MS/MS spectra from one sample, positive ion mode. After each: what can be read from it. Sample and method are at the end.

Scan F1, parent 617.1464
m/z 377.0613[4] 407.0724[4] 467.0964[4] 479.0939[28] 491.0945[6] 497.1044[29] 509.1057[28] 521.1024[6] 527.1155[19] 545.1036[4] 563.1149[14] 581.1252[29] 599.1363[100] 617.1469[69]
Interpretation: [M+Na]+ of C27H30O15, probably Vicenin 2, O=c1cc(-c2ccc(O)cc2)oc2c(C3OC(CO)C(O)C(O)C3O)c(O)c(C3OC(CO)C(O)C(O)C3O)c(O)c12. Likely class: Flavonoids. (p = 0.83). It comes off at 226 s.
Peaks: 617.1469 = C27H30NaO15+ precursor | 599.1363 = C27H28NaO14+ | 527.1155 = C24H24NaO12+ | 509.1057 = C24H22NaO11+ | 497.1044 = C23H22NaO11+ | 479.0939 = C23H20NaO10+
Candidates for C27H30O15 [M+Na]+, with the chance of each: Vicenin 2, O=c1cc(-c2ccc(O)cc2)oc2c(C3OC(CO)C(O)C(O)C3O)c(O)c(C3OC(CO)C(O)C(O)C3O)c(O)c12, p=83% | O=c1c(-c2ccc(O)cc2)coc2c(C3OC(CO)C(O)C(O)C3O)c(O)c(C3OC(CO)C(O)C(O)C3O)c(O)c12, p=4% | none of these, p=13%

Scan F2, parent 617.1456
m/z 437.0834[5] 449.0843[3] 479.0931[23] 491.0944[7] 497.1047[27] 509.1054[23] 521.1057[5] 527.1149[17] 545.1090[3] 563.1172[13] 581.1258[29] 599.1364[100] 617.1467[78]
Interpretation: [M+Na]+ of C27H30O15, probably Vicenin 2, O=c1cc(-c2ccc(O)cc2)oc2c(C3OC(CO)C(O)C(O)C3O)c(O)c(C3OC(CO)C(O)C(O)C3O)c(O)c12. (p = 0.83). It comes off at 227 s.
Peaks: 617.1467 = C27H30NaO15+ precursor | 599.1364 = C27H28NaO14+ | 527.1149 = C24H24NaO12+ | 509.1054 = C24H22NaO11+ | 497.1047 = C23H22NaO11+ | 437.0834 = C21H18NaO9+
Candidates for C27H30O15 [M+Na]+, with the chance of each: Vicenin 2, O=c1cc(-c2ccc(O)cc2)oc2c(C3OC(CO)C(O)C(O)C3O)c(O)c(C3OC(CO)C(O)C(O)C3O)c(O)c12, p=83% | O=c1c(-c2ccc(O)cc2)coc2c(C3OC(CO)C(O)C(O)C3O)c(O)c(C3OC(CO)C(O)C(O)C3O)c(O)c12, p=4% | none of these, p=13%

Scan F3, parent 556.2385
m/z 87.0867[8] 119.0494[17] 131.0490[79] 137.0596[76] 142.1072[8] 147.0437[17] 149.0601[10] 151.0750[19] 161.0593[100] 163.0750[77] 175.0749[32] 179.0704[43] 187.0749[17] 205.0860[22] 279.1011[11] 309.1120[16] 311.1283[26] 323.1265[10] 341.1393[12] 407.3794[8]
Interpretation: Tentatively COc1cc(C(OC2OC(CO)C(O)C(O)C2O)C(CO)Oc2ccc(C=CCO)cc2OC)ccc1O or a related isomer (C26H34O12, [M+NH4]+). (p = 0.53). It comes off at 229 s.
Peaks: 279.1011 = C18H15O3+ | 205.0860 = C12H13O3+ | 187.0749 = C12H11O2+ | 179.0704 = C10H11O3+ | 175.0749 = C11H11O2+ | 163.0750 = C10H11O2+ | 161.0593 = C10H9O2+ | 151.0750 = C9H11O2+ | 149.0601 = C9H9O2+ | 147.0437 = C9H7O2+ | 137.0596 = C8H9O2+ | 131.0490 = C9H7O+ | 119.0494 = C8H7O+
Candidates for C26H34O12 [M+NH4]+, with the chance of each: Citrusin A, COc1cc(C=CCO)ccc1OC(CO)C(O)c1ccc(OC2OC(CO)C(O)C(O)C2O)c(OC)c1, p=30% | COc1ccc(C(OC2OC(CO)C(O)C(O)C2O)C(CO)Oc2ccc(C=CCO)cc2OC)cc1O, p=13% | COc1cc(C(OC2OC(CO)C(O)C(O)C2O)C(CO)Oc2ccc(C=CCO)cc2OC)ccc1O, p=11% | COc1cc(C(O)C(CO)Oc2ccc(C=CCOC3OC(CO)C(O)C(O)C3O)cc2OC)ccc1O, p=7% | COc1cc(C(O)C(COC2OC(CO)C(O)C(O)C2O)Oc2ccc(C=CCO)cc2OC)ccc1O, p=7% | none of these, p=32%

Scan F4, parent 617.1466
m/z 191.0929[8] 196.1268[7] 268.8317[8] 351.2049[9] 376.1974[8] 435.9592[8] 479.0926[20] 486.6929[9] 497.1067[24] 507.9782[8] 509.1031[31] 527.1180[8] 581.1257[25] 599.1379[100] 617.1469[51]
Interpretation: Likely Saponarin, O=c1cc(-c2ccc(O)cc2)oc2cc(OC3OC(CO)C(O)C(O)C3O)c(C3OC(CO)C(O)C(O)C3O)c(O)c12 or a close isomer (C27H30O15, [M+Na]+). Likely class: Flavonoids. This scan alone may not settle the call. (p = 0.89). It comes off at 230 s.
Peaks: 617.1469 = C27H30NaO15+ precursor | 599.1379 = C27H28NaO14+
Candidates for C27H30O15 [M+Na]+, with the chance of each: Saponarin, O=c1cc(-c2ccc(O)cc2)oc2cc(OC3OC(CO)C(O)C(O)C3O)c(C3OC(CO)C(O)C(O)C3O)c(O)c12, p=35% | none of these, p=65%

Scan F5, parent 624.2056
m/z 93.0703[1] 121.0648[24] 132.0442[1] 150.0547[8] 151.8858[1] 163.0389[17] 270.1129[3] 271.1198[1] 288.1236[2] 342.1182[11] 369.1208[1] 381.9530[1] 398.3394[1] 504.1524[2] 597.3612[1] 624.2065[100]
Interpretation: By mass alone: 121.0648 C8H9O+. Ranked ion formulas (unconfirmed): C32H34NO12+, score 0.14. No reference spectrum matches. It comes off at 231 s.

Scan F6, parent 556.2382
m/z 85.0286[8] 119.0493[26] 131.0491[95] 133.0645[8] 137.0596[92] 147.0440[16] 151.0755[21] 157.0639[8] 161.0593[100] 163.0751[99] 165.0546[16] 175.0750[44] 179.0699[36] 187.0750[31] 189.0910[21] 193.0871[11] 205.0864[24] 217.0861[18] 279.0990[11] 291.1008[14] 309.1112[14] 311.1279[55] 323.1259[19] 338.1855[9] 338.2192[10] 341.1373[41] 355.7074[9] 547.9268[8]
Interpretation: Tentatively COc1cc(C(OC2OC(CO)C(O)C(O)C2O)C(CO)Oc2ccc(C=CCO)cc2OC)ccc1O or a related isomer (C26H34O12, [M+NH4]+). (p = 0.53). It comes off at 231 s.
Peaks: 291.1008 = C19H15O3+ | 217.0861 = C13H13O3+ | 205.0864 = C12H13O3+ | 189.0910 = C12H13O2+ | 187.0750 = C12H11O2+ | 179.0699 = C10H11O3+ | 175.0750 = C11H11O2+ | 165.0546 = C9H9O3+ | 163.0751 = C10H11O2+ | 161.0593 = C10H9O2+ | 157.0639 = C11H9O+ | 151.0755 = C9H11O2+ | 147.0440 = C9H7O2+ | 137.0596 = C8H9O2+ | 133.0645 = C9H9O+ | 131.0491 = C9H7O+ | 119.0493 = C8H7O+ | 85.0286 = C4H5O2+
Candidates for C26H34O12 [M+NH4]+, with the chance of each: Citrusin A, COc1cc(C=CCO)ccc1OC(CO)C(O)c1ccc(OC2OC(CO)C(O)C(O)C2O)c(OC)c1, p=30% | COc1ccc(C(OC2OC(CO)C(O)C(O)C2O)C(CO)Oc2ccc(C=CCO)cc2OC)cc1O, p=13% | COc1cc(C(OC2OC(CO)C(O)C(O)C2O)C(CO)Oc2ccc(C=CCO)cc2OC)ccc1O, p=11% | COc1cc(C(O)C(CO)Oc2ccc(C=CCOC3OC(CO)C(O)C(O)C3O)cc2OC)ccc1O, p=7% | COc1cc(C(O)C(COC2OC(CO)C(O)C(O)C2O)Oc2ccc(C=CCO)cc2OC)ccc1O, p=7% | none of these, p=32%

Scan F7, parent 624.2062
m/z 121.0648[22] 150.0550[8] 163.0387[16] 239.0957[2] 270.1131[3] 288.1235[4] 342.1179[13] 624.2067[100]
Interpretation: Ranked ion formulas (unconfirmed): C32H34NO12+, score 0.51. If C32H34NO12+: main product ions: 342.1179 C15H20NO8+, 288.1235 C16H18NO4+, 270.1131 C16H16NO3+, 163.0387 C9H7O3+, 150.0550 C8H8NO2+, 121.0648 C8H9O+. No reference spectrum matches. It comes off at 232 s.

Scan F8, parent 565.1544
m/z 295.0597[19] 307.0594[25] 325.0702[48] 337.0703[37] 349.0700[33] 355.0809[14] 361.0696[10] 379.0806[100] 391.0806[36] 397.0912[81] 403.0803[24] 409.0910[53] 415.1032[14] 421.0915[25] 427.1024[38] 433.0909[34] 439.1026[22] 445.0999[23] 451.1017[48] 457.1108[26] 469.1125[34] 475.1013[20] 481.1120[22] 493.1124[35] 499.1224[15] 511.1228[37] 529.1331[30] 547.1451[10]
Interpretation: Ion formula C26H29O14+; adduct and structure open. Likely class: Flavonoids. (p = 1.00). It comes off at 232 s.
Peaks: 547.1451 = C26H27O13+ | 529.1331 = C26H25O12+ | 511.1228 = C26H23O11+ | 499.1224 = C25H23O11+ | 493.1124 = C26H21O10+ | 481.1120 = C25H21O10+ | 475.1013 = C26H19O9+ | 469.1125 = C24H21O10+ | 451.1017 = C24H19O9+ | 439.1026 = C23H19O9+ | 433.0909 = C24H17O8+ | 427.1024 = C22H19O9+ | 421.0915 = C23H17O8+ | 415.1032 = C21H19O9+ | 403.0803 = C23H15O7+ | 397.0912 = C21H17O8+ | 355.0809 = C19H15O7+ | 337.0703 = C19H13O6+ | 325.0702 = C18H13O6+ | 307.0594 = C18H11O5+ | 295.0597 = C17H11O5+

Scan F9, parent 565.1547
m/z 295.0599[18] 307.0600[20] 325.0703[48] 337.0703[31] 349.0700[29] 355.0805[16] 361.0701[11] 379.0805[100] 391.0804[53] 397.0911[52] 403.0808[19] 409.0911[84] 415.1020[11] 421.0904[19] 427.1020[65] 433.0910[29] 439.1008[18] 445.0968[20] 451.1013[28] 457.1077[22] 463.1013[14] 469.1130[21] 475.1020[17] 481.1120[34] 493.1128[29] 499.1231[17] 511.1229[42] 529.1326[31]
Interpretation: Ion formula C26H29O14+; adduct and structure open. (p = 1.00). It comes off at 233 s.
Peaks: 529.1326 = C26H25O12+ | 511.1229 = C26H23O11+ | 499.1231 = C25H23O11+ | 493.1128 = C26H21O10+ | 481.1120 = C25H21O10+ | 475.1020 = C26H19O9+ | 469.1130 = C24H21O10+ | 463.1013 = C25H19O9+ | 451.1013 = C24H19O9+ | 445.0968 = C18H21O13+ | 433.0910 = C24H17O8+ | 427.1020 = C22H19O9+ | 415.1020 = C21H19O9+ | 403.0808 = C23H15O7+ | 397.0911 = C21H17O8+ | 355.0805 = C19H15O7+ | 337.0703 = C19H13O6+ | 325.0703 = C18H13O6+ | 307.0600 = C18H11O5+ | 295.0599 = C17H11O5+

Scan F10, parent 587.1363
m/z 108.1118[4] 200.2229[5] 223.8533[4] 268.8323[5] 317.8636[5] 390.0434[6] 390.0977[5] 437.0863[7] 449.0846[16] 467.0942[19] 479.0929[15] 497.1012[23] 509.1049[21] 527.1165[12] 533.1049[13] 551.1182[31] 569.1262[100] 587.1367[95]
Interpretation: [M+Na]+ of C26H28O14; best candidate, uncertain: Schaftoside, O=c1cc(-c2ccc(O)cc2)oc2c(C3OCC(O)C(O)C3O)c(O)c(C3OC(CO)C(O)C(O)C3O)c(O)c12. Likely class: Flavonoids. (p = 0.61). It comes off at 233 s.
Peaks: 587.1367 = C26H28NaO14+ precursor | 569.1262 = C26H26NaO13+ | 527.1165 = C24H24NaO12+ | 509.1049 = C24H22NaO11+ | 467.0942 = C22H20NaO10+ | 449.0846 = C22H18NaO9+ | 437.0863 = C23H17O9+
Candidates for C26H28O14 [M+Na]+, with the chance of each: Schaftoside, O=c1cc(-c2ccc(O)cc2)oc2c(C3OCC(O)C(O)C3O)c(O)c(C3OC(CO)C(O)C(O)C3O)c(O)c12, p=61% | Isoschaftoside, O=c1cc(-c2ccc(O)cc2)oc2c(C3OC(CO)C(O)C(O)C3O)c(O)c(C3OCC(O)C(O)C3O)c(O)c12, p=11% | COc1ccc(-c2cc(=O)c3c(O)c(C4OCC(O)C(O)C4O)c(O)c(C4OCC(O)C(O)C4O)c3o2)cc1O, p=3% | none of these, p=25%

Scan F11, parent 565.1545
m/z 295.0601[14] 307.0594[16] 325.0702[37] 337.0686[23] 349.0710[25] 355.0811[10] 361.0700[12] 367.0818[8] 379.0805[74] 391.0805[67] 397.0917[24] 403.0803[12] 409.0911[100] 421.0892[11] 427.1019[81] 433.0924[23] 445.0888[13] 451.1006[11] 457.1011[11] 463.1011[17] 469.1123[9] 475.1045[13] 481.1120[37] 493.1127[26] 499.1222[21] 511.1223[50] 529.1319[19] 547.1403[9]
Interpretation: Ion formula C26H29O14+; adduct and structure open. It comes off at 234 s.

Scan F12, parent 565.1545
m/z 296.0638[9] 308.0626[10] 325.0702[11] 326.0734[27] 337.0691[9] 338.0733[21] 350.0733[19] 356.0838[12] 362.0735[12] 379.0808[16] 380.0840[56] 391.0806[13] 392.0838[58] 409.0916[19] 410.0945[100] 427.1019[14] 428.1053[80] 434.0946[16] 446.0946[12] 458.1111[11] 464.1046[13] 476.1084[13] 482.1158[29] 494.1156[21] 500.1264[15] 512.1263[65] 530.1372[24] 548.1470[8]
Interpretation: Ion formula C26H29O14+; adduct and structure open. This scan alone may not settle the call. Much of the strong signal is not assigned to this ion. It comes off at 236 s.

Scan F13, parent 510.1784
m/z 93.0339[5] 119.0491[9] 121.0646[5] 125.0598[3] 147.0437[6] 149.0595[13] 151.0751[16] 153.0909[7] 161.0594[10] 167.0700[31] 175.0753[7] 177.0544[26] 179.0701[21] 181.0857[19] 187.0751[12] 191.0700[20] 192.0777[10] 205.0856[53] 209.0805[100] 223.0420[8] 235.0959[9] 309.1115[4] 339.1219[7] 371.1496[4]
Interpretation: Ion formula probably C24H32NO9S+. (p = 0.79). It comes off at 238 s.
Peaks: 371.1496 = C21H23O6+ | 339.1219 = C20H19O5+ | 235.0959 = C13H15O4+ | 223.0420 = C11H11O3S+ | 209.0805 = C11H13O4+ | 205.0856 = C12H13O3+ | 191.0700 = C11H11O3+ | 187.0751 = C12H11O2+ | 181.0857 = C10H13O3+ | 179.0701 = C10H11O3+ | 177.0544 = C10H9O3+ | 175.0753 = C11H11O2+ | 167.0700 = C9H11O3+ | 161.0594 = C10H9O2+ | 153.0909 = C9H13O2+ | 151.0751 = C9H11O2+ | 149.0595 = C9H9O2+ | 147.0437 = C9H7O2+ | 121.0646 = C8H9O+ | 119.0491 = C8H7O+ | 93.0339 = C6H5O+

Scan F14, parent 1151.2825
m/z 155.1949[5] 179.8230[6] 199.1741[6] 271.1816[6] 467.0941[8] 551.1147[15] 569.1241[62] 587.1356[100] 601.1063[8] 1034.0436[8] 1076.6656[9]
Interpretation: Ion formula C52H56NaO28+; adduct and structure open. Much of the strong signal is not assigned to this ion. It comes off at 238 s.

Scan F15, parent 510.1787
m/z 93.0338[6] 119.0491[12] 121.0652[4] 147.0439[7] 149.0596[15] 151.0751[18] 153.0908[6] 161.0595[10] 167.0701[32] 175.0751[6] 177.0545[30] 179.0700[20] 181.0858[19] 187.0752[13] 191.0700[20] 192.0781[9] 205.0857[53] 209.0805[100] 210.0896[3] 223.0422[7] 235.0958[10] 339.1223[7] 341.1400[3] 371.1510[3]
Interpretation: Ion formula probably C24H32NO9S+. (p = 0.79). It comes off at 239 s.
Peaks: 339.1223 = C20H19O5+ | 235.0958 = C13H15O4+ | 223.0422 = C11H11O3S+ | 209.0805 = C11H13O4+ | 205.0857 = C12H13O3+ | 191.0700 = C11H11O3+ | 187.0752 = C12H11O2+ | 181.0858 = C10H13O3+ | 179.0700 = C10H11O3+ | 177.0545 = C10H9O3+ | 175.0751 = C11H11O2+ | 167.0701 = C9H11O3+ | 161.0595 = C10H9O2+ | 153.0908 = C9H13O2+ | 151.0751 = C9H11O2+ | 149.0596 = C9H9O2+ | 147.0439 = C9H7O2+ | 119.0491 = C8H7O+ | 93.0338 = C6H5O+

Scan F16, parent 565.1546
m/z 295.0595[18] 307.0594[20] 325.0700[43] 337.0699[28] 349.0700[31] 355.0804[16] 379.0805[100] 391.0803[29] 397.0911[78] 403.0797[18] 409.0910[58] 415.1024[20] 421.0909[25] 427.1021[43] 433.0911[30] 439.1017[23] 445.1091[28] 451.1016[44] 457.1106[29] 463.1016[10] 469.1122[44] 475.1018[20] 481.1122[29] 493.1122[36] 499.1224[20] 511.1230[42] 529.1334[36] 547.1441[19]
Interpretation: Ion formula C26H29O14+; adduct and structure open. (p = 1.00). It comes off at 239 s.
Peaks: 547.1441 = C26H27O13+ | 529.1334 = C26H25O12+ | 511.1230 = C26H23O11+ | 499.1224 = C25H23O11+ | 493.1122 = C26H21O10+ | 481.1122 = C25H21O10+ | 475.1018 = C26H19O9+ | 469.1122 = C24H21O10+ | 463.1016 = C25H19O9+ | 451.1016 = C24H19O9+ | 439.1017 = C23H19O9+ | 433.0911 = C24H17O8+ | 427.1021 = C22H19O9+ | 421.0909 = C23H17O8+ | 415.1024 = C21H19O9+ | 397.0911 = C21H17O8+ | 355.0804 = C19H15O7+ | 337.0699 = C19H13O6+ | 325.0700 = C18H13O6+ | 307.0594 = C18H11O5+ | 295.0595 = C17H11O5+

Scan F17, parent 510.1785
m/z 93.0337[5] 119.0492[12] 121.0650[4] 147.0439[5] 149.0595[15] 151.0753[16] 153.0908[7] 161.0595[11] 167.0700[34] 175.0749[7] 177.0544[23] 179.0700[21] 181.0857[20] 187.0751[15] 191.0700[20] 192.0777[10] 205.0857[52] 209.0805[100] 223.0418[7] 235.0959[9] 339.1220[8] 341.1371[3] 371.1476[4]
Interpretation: Ion formula probably C24H32NO9S+. (p = 0.79). It comes off at 239 s.
Peaks: 339.1220 = C20H19O5+ | 235.0959 = C13H15O4+ | 209.0805 = C11H13O4+ | 205.0857 = C12H13O3+ | 191.0700 = C11H11O3+ | 187.0751 = C12H11O2+ | 181.0857 = C10H13O3+ | 179.0700 = C10H11O3+ | 177.0544 = C10H9O3+ | 175.0749 = C11H11O2+ | 167.0700 = C9H11O3+ | 161.0595 = C10H9O2+ | 153.0908 = C9H13O2+ | 151.0753 = C9H11O2+ | 149.0595 = C9H9O2+ | 147.0439 = C9H7O2+ | 119.0492 = C8H7O+ | 93.0337 = C6H5O+

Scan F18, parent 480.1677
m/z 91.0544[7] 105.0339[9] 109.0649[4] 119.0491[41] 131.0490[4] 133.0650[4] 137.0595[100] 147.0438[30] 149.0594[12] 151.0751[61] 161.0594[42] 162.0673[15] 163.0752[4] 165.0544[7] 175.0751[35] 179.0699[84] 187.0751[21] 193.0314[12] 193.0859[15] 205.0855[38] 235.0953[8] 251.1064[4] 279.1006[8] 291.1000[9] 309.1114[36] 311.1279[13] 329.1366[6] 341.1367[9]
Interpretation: Ion formula probably C23H30NO8S+. (p = 0.79). It comes off at 240 s.
Peaks: 311.1279 = C19H19O4+ | 309.1114 = C19H17O4+ | 251.1064 = C17H15O2+ | 205.0855 = C12H13O3+ | 193.0859 = C11H13O3+ | 193.0314 = C10H9O2S+ | 187.0751 = C12H11O2+ | 179.0699 = C10H11O3+ | 175.0751 = C11H11O2+ | 165.0544 = C9H9O3+ | 163.0752 = C10H11O2+ | 162.0673 = C10H10O2+• | 161.0594 = C10H9O2+ | 151.0751 = C9H11O2+ | 149.0594 = C9H9O2+ | 147.0438 = C9H7O2+ | 137.0595 = C8H9O2+ | 133.0650 = C9H9O+ | 131.0490 = C9H7O+ | 119.0491 = C8H7O+ | 109.0649 = C7H9O+ | 105.0339 = C7H5O+ | 91.0544 = C7H7+

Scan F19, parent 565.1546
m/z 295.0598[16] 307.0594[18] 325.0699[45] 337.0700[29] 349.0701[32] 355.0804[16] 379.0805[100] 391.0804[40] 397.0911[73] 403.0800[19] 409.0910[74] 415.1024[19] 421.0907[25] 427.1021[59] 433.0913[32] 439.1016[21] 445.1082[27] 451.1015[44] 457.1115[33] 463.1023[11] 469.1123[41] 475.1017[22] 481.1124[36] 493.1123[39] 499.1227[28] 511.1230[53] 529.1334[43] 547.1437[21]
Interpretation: Ion formula C26H29O14+; adduct and structure open. (p = 1.00). It comes off at 240 s.
Peaks: 547.1437 = C26H27O13+ | 529.1334 = C26H25O12+ | 511.1230 = C26H23O11+ | 499.1227 = C25H23O11+ | 493.1123 = C26H21O10+ | 481.1124 = C25H21O10+ | 475.1017 = C26H19O9+ | 469.1123 = C24H21O10+ | 463.1023 = C25H19O9+ | 457.1115 = C23H21O10+ | 451.1015 = C24H19O9+ | 439.1016 = C23H19O9+ | 433.0913 = C24H17O8+ | 427.1021 = C22H19O9+ | 421.0907 = C23H17O8+ | 415.1024 = C21H19O9+ | 403.0800 = C23H15O7+ | 397.0911 = C21H17O8+ | 355.0804 = C19H15O7+ | 337.0700 = C19H13O6+ | 325.0699 = C18H13O6+ | 307.0594 = C18H11O5+ | 295.0598 = C17H11O5+

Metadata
Sample origin: Thunbergia mysorensis
MS platform: Orbitrap Fusion
Study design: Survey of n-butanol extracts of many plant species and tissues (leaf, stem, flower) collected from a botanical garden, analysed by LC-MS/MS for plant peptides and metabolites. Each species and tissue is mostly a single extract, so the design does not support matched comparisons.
Material: leaf
Setting: botanical garden, adult live plants
Study: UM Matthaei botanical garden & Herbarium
